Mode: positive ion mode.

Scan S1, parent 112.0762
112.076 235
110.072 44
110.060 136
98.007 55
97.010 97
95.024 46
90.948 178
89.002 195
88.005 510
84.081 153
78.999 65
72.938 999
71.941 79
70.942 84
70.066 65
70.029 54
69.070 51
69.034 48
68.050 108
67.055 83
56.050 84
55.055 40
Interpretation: Best ion formula, uncertain: C6H10NO+. Another ion of the same compound would help confirm this. Much of the strong signal is not assigned to this ion. RT 101 s.

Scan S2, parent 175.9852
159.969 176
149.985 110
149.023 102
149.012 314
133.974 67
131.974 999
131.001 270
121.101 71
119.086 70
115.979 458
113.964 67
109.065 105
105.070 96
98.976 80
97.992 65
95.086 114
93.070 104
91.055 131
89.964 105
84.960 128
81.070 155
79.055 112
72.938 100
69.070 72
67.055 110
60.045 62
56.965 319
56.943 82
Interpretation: No annotation. RT 122 s.

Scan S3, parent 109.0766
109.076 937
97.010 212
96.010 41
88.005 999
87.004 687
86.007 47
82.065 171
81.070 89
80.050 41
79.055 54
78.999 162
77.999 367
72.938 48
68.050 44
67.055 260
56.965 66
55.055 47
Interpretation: Ion C6H9N2+, likely [M+H]+ of C6H8N2; structure open. Much of the strong signal is not assigned to this ion. RT 122 s.

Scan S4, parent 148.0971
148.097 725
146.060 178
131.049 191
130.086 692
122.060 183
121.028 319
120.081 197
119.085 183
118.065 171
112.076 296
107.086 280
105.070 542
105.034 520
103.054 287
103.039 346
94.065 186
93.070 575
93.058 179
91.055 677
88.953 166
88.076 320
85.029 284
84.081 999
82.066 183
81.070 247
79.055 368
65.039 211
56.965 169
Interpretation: The ion is C6H14NO3+. RT 97 s.

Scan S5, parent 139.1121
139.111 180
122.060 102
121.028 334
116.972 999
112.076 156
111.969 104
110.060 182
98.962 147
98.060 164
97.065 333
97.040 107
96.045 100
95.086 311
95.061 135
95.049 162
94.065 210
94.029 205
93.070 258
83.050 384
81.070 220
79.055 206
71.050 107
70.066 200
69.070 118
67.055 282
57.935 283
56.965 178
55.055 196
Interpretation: Losses from the precursor: C3H6 to 97.065, C2H6O to 93.070, C4H8 to 83.050, C5H8 to 71.050. Fragments with one fitting formula: 97.065 C6H9O+, 95.086 C7H11+, 95.061 C5H7N2+, 95.049 C6H7O+, 94.065 C6H8N+, 93.070 C7H9+, 83.050 C5H7O+, 81.070 C6H9+, 79.055 C6H7+, 71.050 C4H7O+, 70.066 C4H8N+, 69.070 C5H9+, 67.055 C5H7+, 55.055 C4H7+. RT 110 s.

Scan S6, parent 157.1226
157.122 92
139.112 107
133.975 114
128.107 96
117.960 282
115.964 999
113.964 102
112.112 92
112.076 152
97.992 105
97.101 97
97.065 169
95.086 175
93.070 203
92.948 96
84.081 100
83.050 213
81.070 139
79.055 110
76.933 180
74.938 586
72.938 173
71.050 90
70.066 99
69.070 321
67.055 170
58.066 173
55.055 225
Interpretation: Losses from the precursor: H2O to 139.112. Fragments with one fitting formula: 112.112 C7H14N+, 112.076 C6H10NO+, 97.101 C7H13+, 97.065 C6H9O+, 95.086 C7H11+, 84.081 C5H10N+, 83.050 C5H7O+, 81.070 C6H9+, 71.050 C4H7O+, 69.070 C5H9+, 67.055 C5H7+, 55.055 C4H7+. RT 110 s.

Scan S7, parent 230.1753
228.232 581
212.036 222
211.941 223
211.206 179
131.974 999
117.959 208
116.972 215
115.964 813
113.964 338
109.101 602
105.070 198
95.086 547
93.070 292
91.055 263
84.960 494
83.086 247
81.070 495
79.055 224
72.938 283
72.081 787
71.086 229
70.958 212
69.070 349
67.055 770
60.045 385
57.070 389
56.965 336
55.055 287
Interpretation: Best ion formula, uncertain: C12H24NO3+. RT 105 s.
Peaks:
109.101 C8H13+ loss of C4H11NO3
105.070 C8H9+ loss of C4H15NO3
95.086 C7H11+ loss of C5H13NO3
93.070 C7H9+ loss of C5H15NO3
91.055 C7H7+ loss of C5H17NO3
83.086 C6H11+ loss of C6H13NO3
81.070 C6H9+ loss of C6H15NO3
79.055 C6H7+ loss of C6H17NO3
71.086 C5H11+ loss of C7H13NO3
69.070 C5H9+ loss of C7H15NO3
67.055 C5H7+ loss of C7H17NO3
57.070 C4H9+ loss of C8H15NO3
55.055 C4H7+ loss of C8H17NO3

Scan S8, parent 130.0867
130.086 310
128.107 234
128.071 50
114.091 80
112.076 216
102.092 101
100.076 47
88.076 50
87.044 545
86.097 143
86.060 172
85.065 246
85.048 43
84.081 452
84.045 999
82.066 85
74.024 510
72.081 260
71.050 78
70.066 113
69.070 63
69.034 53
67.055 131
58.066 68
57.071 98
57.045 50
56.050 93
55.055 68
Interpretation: Ion C6H12NO2+, likely [M+H]+ of C6H11NO2; structure open. RT 107 s.
Peaks:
130.086 C6H12NO2+ (precursor)
112.076 C6H10NO+ loss of H2O
102.092 C5H12NO+ loss of CO
100.076 C5H10NO+ loss of CH2O
88.076 C4H10NO+ loss of C2H2O
87.044 C4H7O2+ loss of C2H5N
86.097 C5H12N+ loss of CO2
86.060 C4H8NO+ loss of C2H4O
85.065 C5H9O+ loss of CH3NO
84.081 C5H10N+ loss of CH2O2
84.045 C4H6NO+ loss of C2H6O
82.066 C5H8N+ loss of CH4O2
74.024 C2H4NO2+ loss of C4H8
72.081 C4H10N+ loss of C2H2O2
71.050 C4H7O+ loss of C2H5NO
70.066 C4H8N+ loss of C2H4O2
69.070 C5H9+ loss of CH3NO2
69.034 C4H5O+ loss of C2H7NO
67.055 C5H7+ loss of CH5NO2
58.066 C3H8N+ loss of C3H4O2
57.071 C4H9+ loss of C2H3NO2
56.050 C3H6N+ loss of C3H6O2
55.055 C4H7+ loss of C2H5NO2

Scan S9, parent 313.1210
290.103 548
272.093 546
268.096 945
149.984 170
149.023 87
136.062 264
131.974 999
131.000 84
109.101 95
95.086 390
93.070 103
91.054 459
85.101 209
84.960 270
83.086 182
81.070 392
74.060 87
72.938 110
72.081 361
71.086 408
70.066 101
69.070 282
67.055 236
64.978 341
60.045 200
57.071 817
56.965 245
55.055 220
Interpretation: Fragments with one fitting formula: 109.101 C8H13+, 95.086 C7H11+, 93.070 C7H9+, 91.054 C7H7+, 85.101 C6H13+, 83.086 C6H11+, 81.070 C6H9+, 74.060 C3H8NO+, 72.081 C4H10N+, 71.086 C5H11+, 70.066 C4H8N+, 69.070 C5H9+, 67.055 C5H7+, 60.045 C2H6NO+, 57.071 C4H9+, 55.055 C4H7+. RT 120 s.

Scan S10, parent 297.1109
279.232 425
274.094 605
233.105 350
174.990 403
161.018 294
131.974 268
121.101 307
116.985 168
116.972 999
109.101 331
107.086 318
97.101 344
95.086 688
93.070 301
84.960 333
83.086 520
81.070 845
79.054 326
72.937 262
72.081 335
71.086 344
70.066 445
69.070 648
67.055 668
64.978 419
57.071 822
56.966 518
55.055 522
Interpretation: Ranked ion formulas (unconfirmed): C13H18ClN4O2+ 0.14. Fragments with one fitting formula: 121.101 C9H13+, 109.101 C8H13+, 107.086 C8H11+, 97.101 C7H13+, 95.086 C7H11+, 93.070 C7H9+, 83.086 C6H11+, 81.070 C6H9+, 79.054 C6H7+, 72.081 C4H10N+, 71.086 C5H11+, 70.066 C4H8N+, 69.070 C5H9+, 67.055 C5H7+, 57.071 C4H9+, 55.055 C4H7+. RT 100 s.

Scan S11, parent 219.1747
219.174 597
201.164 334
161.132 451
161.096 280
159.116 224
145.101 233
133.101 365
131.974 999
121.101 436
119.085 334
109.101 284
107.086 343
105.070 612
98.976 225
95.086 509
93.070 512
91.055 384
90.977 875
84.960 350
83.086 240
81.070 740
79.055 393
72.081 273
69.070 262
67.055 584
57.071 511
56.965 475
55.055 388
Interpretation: Ion C15H23O+, likely [M+H]+ of C15H22O; structure open. RT 103 s.
Peaks:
219.174 C15H23O+ (precursor)
201.164 C15H21+ loss of H2O
161.132 C12H17+ loss of C3H6O
161.096 C11H13O+ loss of C4H10
145.101 C11H13+ loss of C4H10O
133.101 C10H13+ loss of C5H10O
121.101 C9H13+ loss of C6H10O
119.085 C9H11+ loss of C6H12O
109.101 C8H13+ loss of C7H10O
107.086 C8H11+ loss of C7H12O
105.070 C8H9+ loss of C7H14O
95.086 C7H11+ loss of C8H12O
93.070 C7H9+ loss of C8H14O
91.055 C7H7+ loss of C8H16O
83.086 C6H11+ loss of C9H12O
81.070 C6H9+ loss of C9H14O
79.055 C6H7+ loss of C9H16O
69.070 C5H9+ loss of C10H14O
67.055 C5H7+ loss of C10H16O
57.071 C4H9+ loss of C11H14O
55.055 C4H7+ loss of C11H16O

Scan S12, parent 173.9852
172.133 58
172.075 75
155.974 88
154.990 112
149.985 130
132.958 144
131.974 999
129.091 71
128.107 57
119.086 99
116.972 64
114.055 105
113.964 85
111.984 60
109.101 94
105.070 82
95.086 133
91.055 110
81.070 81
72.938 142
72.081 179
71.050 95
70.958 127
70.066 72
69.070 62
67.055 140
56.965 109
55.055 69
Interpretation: Reads as iron adduct ion (FeC4H8NO3+). RT 99 s.

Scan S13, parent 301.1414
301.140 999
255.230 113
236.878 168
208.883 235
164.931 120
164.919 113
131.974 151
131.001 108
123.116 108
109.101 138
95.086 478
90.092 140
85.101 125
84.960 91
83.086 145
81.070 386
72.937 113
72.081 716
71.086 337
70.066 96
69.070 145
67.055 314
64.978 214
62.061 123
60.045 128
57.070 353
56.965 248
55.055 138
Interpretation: Fragments with one fitting formula: 123.116 C9H15+, 109.101 C8H13+, 95.086 C7H11+, 90.092 C4H12NO+, 85.101 C6H13+, 83.086 C6H11+, 81.070 C6H9+, 72.081 C4H10N+, 71.086 C5H11+, 70.066 C4H8N+, 69.070 C5H9+, 67.055 C5H7+, 62.061 C2H8NO+, 60.045 C2H6NO+, 57.070 C4H9+, 55.055 C4H7+. RT 105 s.

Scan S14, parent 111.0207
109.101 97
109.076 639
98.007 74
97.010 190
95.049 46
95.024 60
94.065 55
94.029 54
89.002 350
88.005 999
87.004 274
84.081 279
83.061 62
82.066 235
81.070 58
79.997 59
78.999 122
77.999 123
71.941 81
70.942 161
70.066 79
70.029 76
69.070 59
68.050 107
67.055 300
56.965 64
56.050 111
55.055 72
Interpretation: Fragments with one fitting formula: 95.024 C4H3N2O+. RT 103 s.

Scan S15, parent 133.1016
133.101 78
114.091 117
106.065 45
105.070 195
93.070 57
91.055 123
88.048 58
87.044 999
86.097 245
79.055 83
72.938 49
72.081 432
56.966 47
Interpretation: Losses from the precursor: C2H4 to 105.070, C3H6 to 91.055. Fragments with one fitting formula: 105.070 C8H9+, 93.070 C7H9+, 91.055 C7H7+, 79.055 C6H7+. RT 116 s.

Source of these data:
Instrument: Q Exactive Plus
Preparation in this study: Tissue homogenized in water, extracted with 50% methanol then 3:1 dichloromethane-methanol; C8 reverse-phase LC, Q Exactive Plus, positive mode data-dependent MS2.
Run details: method: C8 reverse phase, positive mode ddMS2, Q Exactive Plus; run type: standard
Title: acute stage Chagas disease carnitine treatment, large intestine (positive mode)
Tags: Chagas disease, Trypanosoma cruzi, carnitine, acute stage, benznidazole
